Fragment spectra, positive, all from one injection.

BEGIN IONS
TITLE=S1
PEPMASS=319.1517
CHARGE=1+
56.050 3
111.056 5 C5H7N2O+
121.029 2
132.045 6 C8H6NO+
140.043 3
142.050 3
150.055 3
187.087 2
202.097 2
230.092 3
231.077 17 C12H11N2O3+ (loss of C2H8N4)
233.140 8 C12H17N4O+ (loss of C2H2N2O2)
257.104 2
259.119 25 C13H15N4O2+ (loss of CH4N2O)
277.130 100 C13H17N4O3+ (loss of CH2N2)
284.115 4 C14H14N5O2+ (loss of H2O + NH3)
302.125 58 C14H16N5O3+ (loss of NH3)
319.152 96 precursor
END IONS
Ion formula probably C14H19N6O3+. Confidence 0.77. It comes off at 0.9 min.

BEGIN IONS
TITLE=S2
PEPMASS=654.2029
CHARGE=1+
85.029 2
91.055 4 C7H7+
119.049 12 C8H7O+
124.040 19 C6H6NO2+
147.044 17 C9H7O2+
175.039 46 C10H7O3+
207.065 100 C11H11O4+
351.108 5 C17H19O8+
369.116 3
END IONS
Ion formula probably C29H36NO16+. Confidence 0.69. It comes off at 0.9 min.

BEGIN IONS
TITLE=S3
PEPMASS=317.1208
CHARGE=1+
155.068 14 C6H12NaO3+
163.039 2 C9H7O3+
185.042 11 C6H10NaO5+
186.154 2
203.053 7 C6H12NaO6+
317.121 100 precursor
END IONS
Ion C12H22NaO8+, likely [M+Na]+ of C12H22O8; structure open. Confidence 0.78. It comes off at 0.9 min.
Structure candidates for C12H22O8 [M+Na]+, most likely first: CC(CCC(=O)O)COC1OC(CO)C(O)C(O)C1O: 12%; O=C(O)CCCCCOC1OC(CO)C(O)C(O)C1O (in silico): 6%; CCC(C)C(O)C(=O)OC1OC(CO)C(O)C(O)C1O (in silico): 3%; other: 79%

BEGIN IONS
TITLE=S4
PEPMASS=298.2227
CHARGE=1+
57.034 7 C3H5O+
69.071 32 C5H9+
75.045 21 C3H7O2+
87.081 8 C5H11O+
93.055 46 C3H9O3+
108.034 6
136.062 26
145.145 8
155.111 6
161.118 23 C8H17O3+
161.924 6
163.040 11
253.165 100 C11H25O6+ (loss of C2H7N)
END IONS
Ion formula probably C13H32NO6+. Confidence 0.53. It comes off at 0.9 min.

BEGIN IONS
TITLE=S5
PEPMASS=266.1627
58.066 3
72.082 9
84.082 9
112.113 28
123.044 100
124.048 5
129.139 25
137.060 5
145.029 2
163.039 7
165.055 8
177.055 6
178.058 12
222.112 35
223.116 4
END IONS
Low-mass fragments fit 129.139 C7H17N2+, 112.113 C7H14N+, 84.082 C5H10N+, 72.082 C4H10N+. It comes off at 1.0 min.

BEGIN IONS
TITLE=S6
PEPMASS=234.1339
59.050 2
67.976 2
69.071 3
72.045 7 C3H6NO+
85.066 6 C5H9O+
88.040 8 C3H6NO2+
90.056 4 C3H8NO2+
98.024 3
103.076 4 C5H11O2+
104.071 100 C4H10NO2+
116.035 3
124.076 7 C7H10NO+
130.051 5 C5H8NO3+
142.086 4
163.039 8
178.196 3
184.096 7
198.113 5 C10H16NO3+ (loss of 2 H2O)
202.108 16 C9H16NO4+ (loss of CH4O)
216.123 11 C10H18NO4+ (loss of H2O)
234.133 17 precursor
END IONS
Tentatively Methyl pantothenate, COC(=O)CCNC(=O)C(O)C(C)(C)CO (C10H19NO5, [M+H]+). Confidence 0.64. It comes off at 1.0 min.
Structure candidates for C10H19NO5 [M+H]+, most likely first: Methyl pantothenate, COC(=O)CCNC(=O)C(O)C(C)(C)CO: 64%; other: 36%

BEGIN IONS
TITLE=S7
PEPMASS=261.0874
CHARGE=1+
74.025 11 C2H4NO2+
118.065 3
142.065 9 C10H8N+
145.076 27 C9H9N2+
170.060 73 C11H8NO+ (loss of C2H5NO3)
188.071 100 C11H10NO2+ (loss of C2H3NO2)
237.907 2
END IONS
Likely O=C(O)C1Cc2c([nH]c3ccccc23)C(C(=O)O)N1 (C13H12N2O4, [M+H]+). Confidence 0.73. It comes off at 1.0 min.
Structure candidates for C13H12N2O4 [M+H]+, most likely first: O=C(O)C1Cc2c([nH]c3ccccc23)C(C(=O)O)N1: 73%; other: 27%

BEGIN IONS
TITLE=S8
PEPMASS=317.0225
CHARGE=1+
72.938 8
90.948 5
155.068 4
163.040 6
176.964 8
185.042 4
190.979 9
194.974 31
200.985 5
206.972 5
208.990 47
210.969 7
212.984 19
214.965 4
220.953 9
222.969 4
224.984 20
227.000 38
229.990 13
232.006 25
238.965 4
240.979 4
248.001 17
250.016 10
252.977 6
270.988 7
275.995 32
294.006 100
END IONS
Reads as iron adduct ion (FeC13H13N2O4+). Confidence 0.85. It comes off at 1.0 min.

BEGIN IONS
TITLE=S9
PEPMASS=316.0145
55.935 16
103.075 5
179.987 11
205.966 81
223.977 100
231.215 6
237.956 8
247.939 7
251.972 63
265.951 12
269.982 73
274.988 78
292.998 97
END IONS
Likely inorganic or metal-containing ion. Confidence 0.80. It comes off at 1.0 min.

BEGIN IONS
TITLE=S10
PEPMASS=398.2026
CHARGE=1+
55.019 5 C3H3O+
57.034 15 C3H5O+
61.029 12 C2H5O2+
69.034 24 C4H5O+
69.071 42 C5H9+
71.014 5 C3H3O2+
73.029 92 C3H5O2+
81.034 8 C5H5O+
85.029 100 C4H5O2+
87.045 5 C4H7O2+
91.040 6 C3H7O3+
97.029 64 C5H5O2+
99.045 5 C5H7O2+
103.040 8 C4H7O3+
109.029 7 C6H5O2+
115.039 42 C5H7O3+
123.080 5 C8H11O+
127.039 38 C6H7O3+
133.050 52 C5H9O4+
145.050 66 C6H9O4+
150.077 5 C5H12NO4+
163.039 6 C9H7O3+
163.060 29 C6H11O5+
183.102 5 C10H15O3+
223.061 6
241.071 6
259.081 29
295.102 45 C11H19O9+
END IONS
Tentatively C=C(C)CCOC1OC(COC2OCC(O)C(O)C2O)C(O)C(O)C1O or a related isomer (C16H28O10, [M+NH4]+). Confidence 0.52. It comes off at 1.0 min.

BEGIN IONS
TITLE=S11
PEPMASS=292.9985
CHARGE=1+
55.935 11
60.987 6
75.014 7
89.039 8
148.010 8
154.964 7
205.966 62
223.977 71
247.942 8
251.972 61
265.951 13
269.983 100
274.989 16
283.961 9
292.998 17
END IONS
Likely inorganic or metal-containing ion. Confidence 0.80. It comes off at 1.0 min.

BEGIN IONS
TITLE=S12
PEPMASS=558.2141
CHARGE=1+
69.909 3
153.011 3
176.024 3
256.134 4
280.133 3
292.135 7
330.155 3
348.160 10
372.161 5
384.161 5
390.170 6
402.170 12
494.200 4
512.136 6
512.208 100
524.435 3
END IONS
Mass differences fit CH2O2 to 512.208. It comes off at 1.0 min.

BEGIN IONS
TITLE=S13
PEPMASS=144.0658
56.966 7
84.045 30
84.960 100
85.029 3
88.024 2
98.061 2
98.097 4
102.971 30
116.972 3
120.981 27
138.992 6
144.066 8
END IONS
Ion formula probably C6H10NO3+. Another ion of the same compound would help confirm this. Some main peaks are unassigned, so the spectrum may be mixed. It comes off at 1.0 min.

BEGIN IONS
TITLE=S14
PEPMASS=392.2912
78.879 3
85.029 11 C4H5O2+
100.113 62 C6H14N+
107.050 23 C7H7O+
126.128 4 C8H16N+
135.081 10 C9H11O+
140.068 8
145.029 16 C9H5O2+
149.024 4
163.076 40 C10H11O2+
167.070 72 C9H11O3+
176.922 3
177.055 41 C10H9O3+
195.102 29 C11H15O3+
213.113 100
273.728 4
332.030 4
392.290 49 precursor
END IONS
Ion C22H38N3O3+, likely [M+H]+ of C22H37N3O3; structure open. Confidence 0.83. It comes off at 1.1 min.
Structure candidates for C22H37N3O3 [M+H]+, most likely first: COc1cc(C=CC(=O)N(CCCCN(C)C)CCCCN(C)C)ccc1O (in silico): 19%; other: 81%

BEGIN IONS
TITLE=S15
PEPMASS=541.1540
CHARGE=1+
166.963 2
178.780 1
180.964 2
180.979 2
185.043 8 C6H10NaO5+
195.188 1
203.053 16 C6H12NaO6+
231.075 2
335.093 3 C20H15O5+
361.091 7 C16H18NaO8+
379.100 66 C16H20NaO9+
409.187 3
488.926 1
495.151 3
498.245 2
541.151 100 precursor
END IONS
Tentatively COc1cc(C=CC(=O)OCC2OC(CO)(OC3OC(CO)C(O)C(O)C3O)C(O)C2O)ccc1O or a related isomer (C22H30O14, [M+Na]+). Confidence 0.52. It comes off at 1.1 min.
Structure candidates for C22H30O14 [M+Na]+, most likely first: Arillatose B, COc1cc(C=CC(=O)OCC2OC(OC3(CO)OC(CO)C(O)C3O)C(O)C(O)C2O)ccc1O: 17%; COc1cc(C=CC(=O)OCC2OC(CO)(OC3OC(CO)C(O)C(O)C3O)C(O)C2O)ccc1O: 6%; Sibiricose A5, COc1cc(C=CC(=O)OC2C(O)C(CO)OC2(CO)OC2OC(CO)C(O)C(O)C2O)ccc1O: 5%; other: 72%

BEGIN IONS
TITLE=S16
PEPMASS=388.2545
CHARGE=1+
87.045 3
89.060 100 C4H9O2+
95.086 4
107.071 3
133.086 38 C6H13O3+
176.043 2
177.112 15 C8H17O4+
207.065 3
207.137 2
208.069 4
327.202 3
371.228 48 C16H35O9+ (loss of NH3)
388.255 4 precursor
END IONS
Likely Octaethylene glycol, OCCOCCOCCOCCOCCOCCOCCOCCO (C16H34O9, [M+NH4]+). Confidence 0.90. It comes off at 1.1 min.
Structure candidates for C16H34O9 [M+NH4]+, most likely first: Octaethylene glycol, OCCOCCOCCOCCOCCOCCOCCOCCO: 90%; other: 10%

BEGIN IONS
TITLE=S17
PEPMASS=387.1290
67.055 11 C5H7+
69.034 5 C4H5O+
85.029 9 C4H5O2+
85.066 15 C5H9O+
91.055 5 C7H7+
93.071 5 C7H9+
95.086 100 C7H11+
107.086 10 C8H11+
113.060 16 C6H9O2+
119.050 10 C8H7O+
119.086 17 C9H11+
121.102 7 C9H13+
123.081 45 C8H11O+
123.117 7 C9H15+
135.117 15 C10H15+
147.044 11 C9H7O2+
147.117 10 C11H15+
149.096 41 C10H13O+
151.076 5 C9H11O2+
161.133 16 C12H17+
163.112 5 C11H15O+
165.128 11 C11H17O+
175.039 26 C10H7O3+
179.144 4 C12H19O+
189.128 20 C13H17O+
207.065 54 C11H11O4+
207.138 80 C13H19O2+
225.149 7 C13H21O3+
END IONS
Tentatively Sinapoylhexoside, COc1cc(C=CC(=O)OC2OC(CO)C(O)C(O)C2O)cc(OC)c1O or a related isomer (C17H22O10, [M+H]+). Confidence 0.57. It comes off at 1.1 min.

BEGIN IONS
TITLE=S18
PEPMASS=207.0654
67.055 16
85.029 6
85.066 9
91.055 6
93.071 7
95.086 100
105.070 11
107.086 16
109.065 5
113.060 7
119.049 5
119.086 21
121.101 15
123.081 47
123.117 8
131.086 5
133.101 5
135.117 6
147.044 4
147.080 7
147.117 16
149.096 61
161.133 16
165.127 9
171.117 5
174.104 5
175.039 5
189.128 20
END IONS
Ion formula C11H11O4+; adduct and structure open. It comes off at 1.1 min.

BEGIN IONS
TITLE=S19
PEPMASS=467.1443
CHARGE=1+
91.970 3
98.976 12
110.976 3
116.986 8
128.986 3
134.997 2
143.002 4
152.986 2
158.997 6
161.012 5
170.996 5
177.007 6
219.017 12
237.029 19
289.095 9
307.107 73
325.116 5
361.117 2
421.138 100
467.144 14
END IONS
Likely metal adduct ion. Confidence 0.72. It comes off at 1.2 min.

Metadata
Species: Solanum tuberosum
Instrument: Orbitrap
Study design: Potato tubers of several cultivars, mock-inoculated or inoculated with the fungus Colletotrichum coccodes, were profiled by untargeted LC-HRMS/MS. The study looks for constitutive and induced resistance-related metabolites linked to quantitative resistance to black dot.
Material: tuber skin (periderm)
Extract: methanol with 1% acetic acid
Keywords: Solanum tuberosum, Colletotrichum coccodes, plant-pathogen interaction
